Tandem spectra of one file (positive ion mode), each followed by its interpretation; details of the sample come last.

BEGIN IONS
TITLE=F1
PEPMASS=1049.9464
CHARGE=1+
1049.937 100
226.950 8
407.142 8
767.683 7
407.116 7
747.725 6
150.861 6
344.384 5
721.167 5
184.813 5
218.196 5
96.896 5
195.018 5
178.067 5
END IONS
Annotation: Composition C67H126NaO6+; not identified further. This ion alone may not settle the call. RT = 1026 s Energy setting: 27.

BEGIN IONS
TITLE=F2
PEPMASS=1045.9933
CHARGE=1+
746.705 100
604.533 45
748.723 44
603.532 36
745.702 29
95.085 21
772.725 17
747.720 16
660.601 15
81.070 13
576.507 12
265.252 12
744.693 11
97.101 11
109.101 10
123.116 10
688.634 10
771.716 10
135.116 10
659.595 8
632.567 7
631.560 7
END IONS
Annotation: Best ion formula, uncertain: C67H130NO6+. RT = 1021 s Energy setting: 27.

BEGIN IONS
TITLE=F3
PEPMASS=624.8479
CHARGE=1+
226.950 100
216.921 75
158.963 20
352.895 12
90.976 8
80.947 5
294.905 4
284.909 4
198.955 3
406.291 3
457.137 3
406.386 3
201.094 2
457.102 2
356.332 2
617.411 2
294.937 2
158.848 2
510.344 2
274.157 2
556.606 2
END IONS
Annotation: Reads as inorganic or metal-containing ion. Confidence 0.80. RT = 1011 s Energy setting: 27.

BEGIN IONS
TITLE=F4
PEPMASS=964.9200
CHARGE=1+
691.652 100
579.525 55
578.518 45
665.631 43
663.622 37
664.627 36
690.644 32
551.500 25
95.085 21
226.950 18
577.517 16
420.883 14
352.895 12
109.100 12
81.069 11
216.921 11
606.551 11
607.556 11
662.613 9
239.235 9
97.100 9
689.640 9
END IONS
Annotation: Best ion formula, uncertain: C61H120NO6+. The selected precursor is its M+2 isotope peak. Confidence 0.82. RT = 1006 s Energy setting: 27.

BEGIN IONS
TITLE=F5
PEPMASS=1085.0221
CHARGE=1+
601.515 100 C39H69O4+
787.748 99 C52H99O4+
785.734 77 C52H97O4+
95.085 16 C7H11+
81.069 14 C6H9+
97.101 10 C7H13+
265.251 7 C18H33O+
135.116 7 C10H15+
109.101 7 C8H13+
813.765 7 C54H101O4+
111.116 6 C8H15+
500.140 6
263.236 6 C18H31O+
407.488 6
121.101 5 C9H13+
339.287 5 C21H39O3+
1060.421 5
162.889 5
222.865 5
333.704 5
758.470 5
1031.819 5
END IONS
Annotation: Best ion formula, uncertain: C70H134NO6+. RT = 1031 s Energy setting: 27.

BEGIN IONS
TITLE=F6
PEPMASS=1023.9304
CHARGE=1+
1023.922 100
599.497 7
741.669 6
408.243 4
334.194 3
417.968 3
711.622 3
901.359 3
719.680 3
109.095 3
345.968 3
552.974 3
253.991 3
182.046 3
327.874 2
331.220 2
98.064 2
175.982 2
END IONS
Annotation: Best ion formula, uncertain: C67H123O6+. A better scan would help confirm this. RT = 1023 s Energy setting: 27.

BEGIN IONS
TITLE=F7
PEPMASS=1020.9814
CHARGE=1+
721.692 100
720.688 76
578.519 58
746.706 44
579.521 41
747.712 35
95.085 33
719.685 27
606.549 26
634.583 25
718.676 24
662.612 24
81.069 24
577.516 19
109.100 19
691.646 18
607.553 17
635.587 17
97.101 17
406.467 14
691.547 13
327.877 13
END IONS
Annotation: Best ion formula, uncertain: C65H128NO6+. The selected precursor is its M+2 isotope peak. Confidence 0.75. RT = 1022 s Energy setting: 27.

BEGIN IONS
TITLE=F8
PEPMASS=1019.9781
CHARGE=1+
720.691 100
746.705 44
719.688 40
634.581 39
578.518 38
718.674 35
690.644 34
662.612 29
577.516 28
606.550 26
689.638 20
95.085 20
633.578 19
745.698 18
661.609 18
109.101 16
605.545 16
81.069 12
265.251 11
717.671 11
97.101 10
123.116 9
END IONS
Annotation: Best ion formula, uncertain: C65H128NO6+. RT = 1019 s Energy setting: 27.

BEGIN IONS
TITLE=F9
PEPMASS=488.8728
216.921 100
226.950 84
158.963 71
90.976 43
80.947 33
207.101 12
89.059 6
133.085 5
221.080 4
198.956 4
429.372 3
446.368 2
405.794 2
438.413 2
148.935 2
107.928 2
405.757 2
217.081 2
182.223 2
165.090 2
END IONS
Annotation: Reads as inorganic or metal-containing ion. Confidence 0.80. RT = 1030 s Energy setting: 27.

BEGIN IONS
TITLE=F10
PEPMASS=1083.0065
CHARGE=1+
785.734 100 C52H97O4+
599.500 63 C39H67O4+
263.235 10 C18H31O+
109.100 8 C8H13+
95.085 7 C7H11+
81.069 7 C6H9+
123.116 6 C9H15+
523.503 6
337.273 5 C21H37O3+
406.191 5
319.261 5 C21H35O2+
175.147 4
549.519 4
83.085 4
245.225 4
157.100 3
406.054 3
357.250 3
406.096 3
463.779 3
808.651 3
406.004 3
END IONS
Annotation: Best ion formula, uncertain: C70H132NO6+. RT = 1012 s Energy setting: 27.

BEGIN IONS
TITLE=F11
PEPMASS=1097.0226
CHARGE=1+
799.749 100 C53H99O4+
599.499 53
148.847 16
601.515 10
148.836 10
109.101 8 C8H13+
263.236 8 C18H31O+
267.834 8
148.856 8
537.520 8
987.077 7
245.225 7 C18H29+
148.826 7
390.282 7 C20H40NO6+
294.699 6
265.842 6
387.226 6
405.189 6
223.146 6 C17H19+
642.986 6
467.493 6
383.655 6
END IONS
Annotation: Best ion formula, uncertain: C71H134NO6+. RT = 1025 s Energy setting: 27.

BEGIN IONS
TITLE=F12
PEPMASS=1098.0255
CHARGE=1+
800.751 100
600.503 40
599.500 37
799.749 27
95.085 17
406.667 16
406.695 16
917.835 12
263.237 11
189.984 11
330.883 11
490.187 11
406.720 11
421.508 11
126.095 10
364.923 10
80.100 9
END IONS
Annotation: Composition C71H134NO6+; not identified further. The selected precursor is its M+1 isotope peak. Confidence 0.95. RT = 1015 s Energy setting: 27.

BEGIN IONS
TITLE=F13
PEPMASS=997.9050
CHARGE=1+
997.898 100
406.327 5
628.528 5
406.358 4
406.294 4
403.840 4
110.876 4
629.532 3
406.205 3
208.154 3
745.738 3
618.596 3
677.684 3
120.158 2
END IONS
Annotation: Best ion formula, uncertain: C63H120NaO6+. The selected precursor is its M+2 isotope peak. RT = 1002 s Energy setting: 27.

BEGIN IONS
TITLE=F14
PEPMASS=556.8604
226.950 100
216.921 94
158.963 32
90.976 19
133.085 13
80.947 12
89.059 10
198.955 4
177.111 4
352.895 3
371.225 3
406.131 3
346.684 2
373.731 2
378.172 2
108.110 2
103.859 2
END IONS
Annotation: Reads as inorganic or metal-containing ion. Confidence 0.80. RT = 1024 s Energy setting: 27.

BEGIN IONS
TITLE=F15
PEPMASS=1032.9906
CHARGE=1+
733.702 100 C48H93O4+
577.515 75 C37H69O4+
759.718 57 C50H95O4+
226.950 34
352.896 31
420.883 30
95.085 20 C7H11+
216.921 19
661.611 16 C43H81O4+
675.622 15 C44H83O4+
430.912 12
97.101 11 C7H13+
123.116 11 C9H15+
407.147 10
109.100 10 C8H13+
83.085 9 C6H11+
695.998 9
148.938 9
549.487 9
546.654 9
291.797 9
319.062 8
END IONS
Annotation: Best ion formula, uncertain: C66H130NO6+. RT = 1034 s Energy setting: 27.

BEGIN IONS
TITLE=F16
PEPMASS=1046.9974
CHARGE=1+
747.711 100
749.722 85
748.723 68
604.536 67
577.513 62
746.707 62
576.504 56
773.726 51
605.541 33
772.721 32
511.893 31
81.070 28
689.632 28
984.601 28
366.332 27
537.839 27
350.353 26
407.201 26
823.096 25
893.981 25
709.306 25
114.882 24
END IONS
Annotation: Best ion formula, uncertain: C67H130NO6+. The selected precursor is its M+2 isotope peak. Confidence 0.90. RT = 1028 s Energy setting: 27.

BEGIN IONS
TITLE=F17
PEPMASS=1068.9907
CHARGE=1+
771.718 100 C51H95O4+
599.499 59 C39H67O4+
95.085 15 C7H11+
109.101 9 C8H13+
263.236 9 C18H31O+
81.070 8 C6H9+
406.198 6
121.101 6 C9H13+
406.227 5
406.164 5
601.518 5 C39H69O4+
509.492 5 C33H65O3+
406.131 5
123.116 5 C9H15+
337.274 5 C21H37O3+
261.160 4 C20H21+
730.596 4 C45H80NO6+
163.148 4
406.254 4
967.502 4
268.006 4
133.101 4
END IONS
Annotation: Best ion formula, uncertain: C69H130NO6+. RT = 1004 s Energy setting: 27.

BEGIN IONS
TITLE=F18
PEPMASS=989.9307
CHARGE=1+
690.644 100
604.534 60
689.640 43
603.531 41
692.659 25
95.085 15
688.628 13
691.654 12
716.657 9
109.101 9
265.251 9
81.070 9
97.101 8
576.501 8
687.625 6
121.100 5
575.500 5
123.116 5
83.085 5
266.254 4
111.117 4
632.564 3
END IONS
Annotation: Best ion formula, uncertain: C63H122NO6+. RT = 1005 s Energy setting: 27.

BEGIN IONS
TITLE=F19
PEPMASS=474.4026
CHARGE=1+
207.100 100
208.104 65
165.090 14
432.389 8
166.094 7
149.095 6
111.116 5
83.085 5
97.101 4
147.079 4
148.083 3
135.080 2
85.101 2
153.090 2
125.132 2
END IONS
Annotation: [M+H]+ of C31H52O3; a weak lead is alpha-TOCHOPHERYL ACETATE, CC(=O)Oc1c(C)c(C)c2c(c1C)CCC(C)(CCCC(C)CCCC(C)CCCC(C)C)O2 or something close to it. The selected precursor is its M+1 isotope peak. Confidence 0.66. RT = 1031 s Energy setting: 27.

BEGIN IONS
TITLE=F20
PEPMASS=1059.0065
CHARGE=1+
575.500 100
761.734 98 C50H97O4+
785.733 70 C52H97O4+
759.718 43 C50H95O4+
603.531 22 C39H71O4+
95.085 17 C7H11+
547.470 14
109.101 14 C8H13+
813.768 12 C54H101O4+
263.236 12 C18H31O+
97.101 11 C7H13+
83.085 10 C6H11+
81.070 9 C6H9+
226.951 8
405.927 7
239.236 6 C16H31O+
245.226 6 C18H29+
324.249 6
123.116 6 C9H15+
673.609 5 C44H81O4+
575.547 5
405.898 5
END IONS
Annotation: Composition C68H132NO6+; not identified further. Confidence 0.97. RT = 1031 s Energy setting: 27.

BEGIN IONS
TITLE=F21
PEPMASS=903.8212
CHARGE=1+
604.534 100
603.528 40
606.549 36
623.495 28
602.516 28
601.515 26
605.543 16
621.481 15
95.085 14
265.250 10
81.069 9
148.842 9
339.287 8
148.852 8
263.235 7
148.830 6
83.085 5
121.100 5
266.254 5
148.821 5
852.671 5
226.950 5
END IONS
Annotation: Best ion formula, uncertain: C57H108NO6+. The selected precursor is its M+1 isotope peak. RT = 1021 s Energy setting: 27.

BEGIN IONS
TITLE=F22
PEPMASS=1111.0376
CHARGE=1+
813.765 100 C54H101O4+
599.500 66
81.069 9 C6H9+
95.085 8 C7H11+
109.100 7 C8H13+
123.116 6 C9H15+
263.235 6 C18H31O+
97.101 5 C7H13+
430.911 5
226.950 5
551.536 5
137.132 4 C10H17+
319.261 4 C21H35O2+
362.923 4
815.779 4 C54H103O4+
121.101 4
83.085 4
107.085 4
135.116 3
161.131 3
813.853 3
407.082 3
END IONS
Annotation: Best ion formula, uncertain: C72H136NO6+. RT = 1033 s Energy setting: 27.

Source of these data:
Source: Helicoverpa armigera
Instrument: Thermo Fusion Tribrid Orbitrap
Treatment: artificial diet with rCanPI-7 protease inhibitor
Medium: artificial diet
Material: whole larvae
Time: mid response (12-24 h)
Method: positive mode
Sample metadata: sample source: Mid
Data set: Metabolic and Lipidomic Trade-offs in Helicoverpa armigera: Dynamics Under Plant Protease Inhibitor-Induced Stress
